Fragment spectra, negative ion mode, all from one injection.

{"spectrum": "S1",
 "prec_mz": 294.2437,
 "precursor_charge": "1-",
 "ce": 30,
 "msms": {"125.096": 6, "138.092": [2, "C8H12NO-"], "151.112": [5, "C10H15O-"], "155.143": [37, "C10H19O-"], "170.118": 8, "184.134": [22, "C10H18NO2-"], "213.122": 15, "222.157": 3, "276.234": [6, "C18H30NO- (H2O lost)"], "294.244": [100, "C18H32NO2- (precursor)"]}}
Interpretation: A weak lead: FA 18:2;O amide, C18H33NO2, [M-H]-. This scan alone may not settle the call. RT 1.0 min.

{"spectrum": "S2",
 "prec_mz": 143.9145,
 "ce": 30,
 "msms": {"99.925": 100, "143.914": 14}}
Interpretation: Reads as inorganic or metal-containing ion. The spectrum may be mixed. RT 1.9 min.

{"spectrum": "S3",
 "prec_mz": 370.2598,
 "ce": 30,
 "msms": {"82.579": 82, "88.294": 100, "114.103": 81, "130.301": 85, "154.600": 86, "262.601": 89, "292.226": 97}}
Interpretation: Best ion formula, uncertain: C20H36NO5-. This ion alone may not settle the call. Much of the strong signal is not assigned to this ion. RT 0.6 min.

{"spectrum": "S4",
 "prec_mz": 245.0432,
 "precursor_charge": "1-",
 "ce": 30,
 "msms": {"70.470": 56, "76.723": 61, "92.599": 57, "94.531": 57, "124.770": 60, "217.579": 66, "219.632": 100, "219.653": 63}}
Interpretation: Best ion formula, uncertain: C6H14O8P-. This scan alone may not settle the call. Much of the strong signal is not assigned to this ion. RT 0.4 min.

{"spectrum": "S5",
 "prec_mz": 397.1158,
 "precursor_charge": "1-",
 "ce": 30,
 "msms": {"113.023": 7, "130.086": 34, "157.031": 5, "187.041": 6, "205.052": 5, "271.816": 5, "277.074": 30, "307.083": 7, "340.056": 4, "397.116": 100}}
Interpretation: Formula candidates: C19H17N4O6- (score 0.27, explains 63%). RT 0.4 min.

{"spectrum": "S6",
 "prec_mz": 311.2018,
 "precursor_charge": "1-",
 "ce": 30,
 "msms": {"149.096": [61, "C10H13O-"], "311.202": [100, "C21H27O2- (precursor)"]}}
Interpretation: Best ion formula, uncertain: C21H27O2-. RT 1.4 min.

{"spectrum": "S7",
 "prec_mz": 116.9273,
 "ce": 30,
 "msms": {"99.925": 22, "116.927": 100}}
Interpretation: Reads as inorganic or metal-containing ion. RT 12.2 min.

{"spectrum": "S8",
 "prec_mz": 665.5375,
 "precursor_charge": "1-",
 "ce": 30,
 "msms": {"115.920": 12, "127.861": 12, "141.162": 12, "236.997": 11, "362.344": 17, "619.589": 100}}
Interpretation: Reads as inorganic or metal-containing ion. RT 6.8 min.

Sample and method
Source: Homo sapiens
Instrument: Thermo Q Exactive HF hybrid Orbitrap
Preparation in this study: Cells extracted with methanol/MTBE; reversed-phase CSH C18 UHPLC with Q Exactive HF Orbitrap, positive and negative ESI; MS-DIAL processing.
Method: reversed phase C18, negative mode
Genotype: HADHA knockout
Mass range: lowmz
Treatment: fatty acid supplementation
Material: iPSC-derived cardiomyocytes
Time: 6 days
Data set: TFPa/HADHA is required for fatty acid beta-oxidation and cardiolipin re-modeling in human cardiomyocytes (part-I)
